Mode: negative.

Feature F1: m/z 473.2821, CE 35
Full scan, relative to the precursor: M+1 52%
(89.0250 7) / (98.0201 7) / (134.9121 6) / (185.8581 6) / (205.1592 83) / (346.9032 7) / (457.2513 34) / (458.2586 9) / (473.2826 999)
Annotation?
Tentative composition C28H42O4P-. A better scan would help confirm this. Elutes at 4.2 min.

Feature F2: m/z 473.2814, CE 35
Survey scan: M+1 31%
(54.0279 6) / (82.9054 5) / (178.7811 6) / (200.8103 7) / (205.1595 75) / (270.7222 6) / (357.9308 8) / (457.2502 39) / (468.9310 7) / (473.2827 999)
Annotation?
Tentative composition C28H42O4P-. A better scan would help confirm this. Elutes at 4.8 min.
Peak formulas, by exact mass: 205.1595 C14H21O- | 473.2827 C28H42O4P- precursor
Structure candidates for C28H43O4P [M-H]-, most likely first: CC(C)(C)CC(C)(C)c1ccc(OP(=O)(O)Oc2ccc(C(C)(C)CC(C)(C)C)cc2)cc1: 0.26 | bis(2,3-dibutylphenyl) hydrogen phosphate, CCCCc1cccc(OP(=O)(O)Oc2cccc(CCCC)c2CCCC)c1CCCC: 0.03 | not listed: 0.71

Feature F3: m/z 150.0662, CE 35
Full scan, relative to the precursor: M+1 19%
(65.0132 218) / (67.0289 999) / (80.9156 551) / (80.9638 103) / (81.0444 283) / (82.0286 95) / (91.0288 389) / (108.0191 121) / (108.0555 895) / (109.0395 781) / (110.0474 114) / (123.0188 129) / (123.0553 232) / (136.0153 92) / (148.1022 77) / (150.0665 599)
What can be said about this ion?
Precursor loses HCN to 123.0553, C2H2O to 108.0555, C3H6 to 108.0191. Elutes at 4.4 min.

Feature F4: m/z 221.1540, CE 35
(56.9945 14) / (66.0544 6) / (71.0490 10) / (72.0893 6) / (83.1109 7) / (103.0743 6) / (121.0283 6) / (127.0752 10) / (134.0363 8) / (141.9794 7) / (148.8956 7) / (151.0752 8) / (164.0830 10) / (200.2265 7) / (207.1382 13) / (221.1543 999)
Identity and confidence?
Composition C14H21O2-; not identified further. Possibly formed in the source. Elutes at 5.0 min.

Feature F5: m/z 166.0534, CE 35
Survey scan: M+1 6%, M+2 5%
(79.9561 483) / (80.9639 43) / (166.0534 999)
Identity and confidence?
Likely inorganic or metal-containing ion. A better scan would help confirm this. Elutes at 4.9 min.

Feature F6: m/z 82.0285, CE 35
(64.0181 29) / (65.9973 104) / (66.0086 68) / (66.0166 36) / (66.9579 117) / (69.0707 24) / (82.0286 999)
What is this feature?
Unknown. The spectrum may be mixed. Elutes at 4.9 min.

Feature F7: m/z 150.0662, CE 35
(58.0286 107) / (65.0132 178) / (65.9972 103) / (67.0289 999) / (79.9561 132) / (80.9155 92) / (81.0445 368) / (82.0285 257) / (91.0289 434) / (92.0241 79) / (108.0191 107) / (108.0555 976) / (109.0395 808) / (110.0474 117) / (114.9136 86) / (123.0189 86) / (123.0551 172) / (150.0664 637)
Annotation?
Precursor loses HCN to 123.0551, C2H2O to 108.0555, C3H6 to 108.0191. Elutes at 4.9 min.

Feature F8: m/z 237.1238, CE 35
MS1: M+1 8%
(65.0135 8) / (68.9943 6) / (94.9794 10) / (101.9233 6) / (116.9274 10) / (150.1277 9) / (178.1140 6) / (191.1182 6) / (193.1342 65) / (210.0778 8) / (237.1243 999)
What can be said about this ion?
Composition C12H17N2O3-; not identified further. A better scan would help confirm this. Elutes at 4.2 min.
Peak formulas, by exact mass: 193.1342 C11H17N2O- (CO2 lost) | 237.1243 C12H17N2O3- precursor

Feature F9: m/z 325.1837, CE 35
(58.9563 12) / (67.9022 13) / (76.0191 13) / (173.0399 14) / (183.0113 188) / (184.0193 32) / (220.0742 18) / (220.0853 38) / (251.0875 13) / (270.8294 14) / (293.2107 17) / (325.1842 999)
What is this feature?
Tentatively Dodecylbenzenesulfonic acid, CCCCCCCCCCCCc1ccc(S(=O)(=O)O)cc1 or a related isomer (C18H30O3S, [M-H]-). Elutes at 4.5 min.

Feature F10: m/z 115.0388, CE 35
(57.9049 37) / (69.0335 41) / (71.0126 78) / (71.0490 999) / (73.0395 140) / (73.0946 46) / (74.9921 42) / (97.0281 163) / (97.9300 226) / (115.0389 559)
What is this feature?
Precursor loses CO2 to 71.0490. The spectrum may be mixed. Elutes at 4.5 min.

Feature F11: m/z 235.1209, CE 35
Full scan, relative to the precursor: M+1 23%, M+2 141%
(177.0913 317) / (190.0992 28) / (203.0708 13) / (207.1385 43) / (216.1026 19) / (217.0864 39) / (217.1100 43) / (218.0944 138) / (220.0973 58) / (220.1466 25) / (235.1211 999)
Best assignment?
Precursor loses NH3 to 218.0944, H2O to 217.1100. Elutes at 4.7 min.

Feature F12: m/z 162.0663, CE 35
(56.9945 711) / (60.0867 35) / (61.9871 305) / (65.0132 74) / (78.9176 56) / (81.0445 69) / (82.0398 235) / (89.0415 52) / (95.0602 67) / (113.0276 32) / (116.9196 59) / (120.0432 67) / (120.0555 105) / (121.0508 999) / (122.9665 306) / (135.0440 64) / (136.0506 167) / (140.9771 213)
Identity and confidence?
Precursor loses C2H2O to 120.0555. By mass alone: 121.0508 C4H9O4-. Elutes at 5.1 min.

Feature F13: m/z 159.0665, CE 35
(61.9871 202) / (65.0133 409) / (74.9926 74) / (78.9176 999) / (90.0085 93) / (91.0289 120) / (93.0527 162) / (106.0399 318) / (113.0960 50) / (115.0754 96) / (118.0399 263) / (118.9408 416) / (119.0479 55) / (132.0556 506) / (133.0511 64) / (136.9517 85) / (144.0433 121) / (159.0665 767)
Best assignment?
Precursor loses HCN to 132.0556. By mass alone: 133.0511 C5H9O4-. Elutes at 5.1 min.

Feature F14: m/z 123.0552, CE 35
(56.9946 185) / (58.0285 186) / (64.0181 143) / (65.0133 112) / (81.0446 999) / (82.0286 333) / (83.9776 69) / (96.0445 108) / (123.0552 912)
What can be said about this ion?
Precursor loses HCN to 96.0445, C2H2O to 81.0446. Elutes at 4.8 min.

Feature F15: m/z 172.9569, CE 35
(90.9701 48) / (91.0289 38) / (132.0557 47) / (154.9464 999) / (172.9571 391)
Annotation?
Precursor loses H2O to 154.9464. Ranked ion formulas (unconfirmed): C7H3Cl2O- (26% of fragment height). Elutes at 4.8 min.

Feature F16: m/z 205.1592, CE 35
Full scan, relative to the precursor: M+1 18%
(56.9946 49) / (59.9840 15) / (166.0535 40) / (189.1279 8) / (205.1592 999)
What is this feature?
Tentative composition C14H21O-. A better scan would help confirm this. Elutes at 4.8 min.

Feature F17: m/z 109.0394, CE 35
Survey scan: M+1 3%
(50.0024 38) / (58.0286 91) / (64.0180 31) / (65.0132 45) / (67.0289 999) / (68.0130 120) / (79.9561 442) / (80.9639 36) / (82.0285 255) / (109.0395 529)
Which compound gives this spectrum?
Precursor loses HCN to 82.0285, C2H2O to 67.0289. Elutes at 4.7 min.

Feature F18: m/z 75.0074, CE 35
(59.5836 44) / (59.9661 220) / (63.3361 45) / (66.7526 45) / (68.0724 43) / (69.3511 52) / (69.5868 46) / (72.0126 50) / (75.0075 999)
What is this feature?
Likely inorganic or metal-containing ion. A better scan would help confirm this. Elutes at 4.6 min.

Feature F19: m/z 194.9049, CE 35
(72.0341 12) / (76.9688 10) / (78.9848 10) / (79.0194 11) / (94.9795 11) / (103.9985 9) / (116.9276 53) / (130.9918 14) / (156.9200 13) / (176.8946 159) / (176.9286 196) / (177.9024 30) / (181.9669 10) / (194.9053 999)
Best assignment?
Likely inorganic or metal-containing ion. Elutes at 4.2 min.

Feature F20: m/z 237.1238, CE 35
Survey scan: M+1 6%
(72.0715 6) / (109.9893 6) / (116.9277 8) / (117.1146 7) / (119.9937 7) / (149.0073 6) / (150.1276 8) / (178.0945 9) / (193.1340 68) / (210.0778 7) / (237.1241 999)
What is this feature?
Composition C12H17N2O3-; not identified further. A better scan would help confirm this. Elutes at 5.0 min.

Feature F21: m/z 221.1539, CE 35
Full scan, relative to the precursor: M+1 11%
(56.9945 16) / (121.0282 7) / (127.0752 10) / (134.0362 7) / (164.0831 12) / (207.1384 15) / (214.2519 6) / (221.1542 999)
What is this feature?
Tentative composition C14H21O2-. A better scan would help confirm this. Elutes at 4.3 min.

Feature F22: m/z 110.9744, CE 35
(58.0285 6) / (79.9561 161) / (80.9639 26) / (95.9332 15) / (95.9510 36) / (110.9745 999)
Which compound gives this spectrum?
Likely inorganic or metal-containing ion. Elutes at 4.3 min.

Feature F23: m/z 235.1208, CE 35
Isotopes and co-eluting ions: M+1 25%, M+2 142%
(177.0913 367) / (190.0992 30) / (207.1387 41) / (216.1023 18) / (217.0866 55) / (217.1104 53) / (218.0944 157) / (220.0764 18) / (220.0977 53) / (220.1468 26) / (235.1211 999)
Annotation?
Precursor loses NH3 to 218.0944, H2O to 217.1104. Elutes at 4.3 min.

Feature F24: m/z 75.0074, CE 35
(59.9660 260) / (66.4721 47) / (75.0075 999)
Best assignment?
Likely inorganic or metal-containing ion. A better scan would help confirm this. Elutes at 4.4 min.

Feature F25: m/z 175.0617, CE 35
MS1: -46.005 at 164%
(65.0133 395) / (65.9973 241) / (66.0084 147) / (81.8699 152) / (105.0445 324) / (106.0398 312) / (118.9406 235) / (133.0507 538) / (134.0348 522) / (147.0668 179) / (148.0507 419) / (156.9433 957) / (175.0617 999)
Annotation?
Tentative composition C7H11O5-. This ion alone may not settle the call. Much of the strong signal is not assigned to this ion. Elutes at 4.4 min.

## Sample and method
Instrument: Q Exactive
Sample metadata: setting: Puget Sound seawater, 8 m depth, summer; latitude and longitude as deposited: 48.15 N, 123.01 W; method: HILIC negative mode DDA; treatment: 13C7,15N-labelled homarine; time: 0 hours; material: marine particulate matter on filter; dose: 90 nM
Dataset: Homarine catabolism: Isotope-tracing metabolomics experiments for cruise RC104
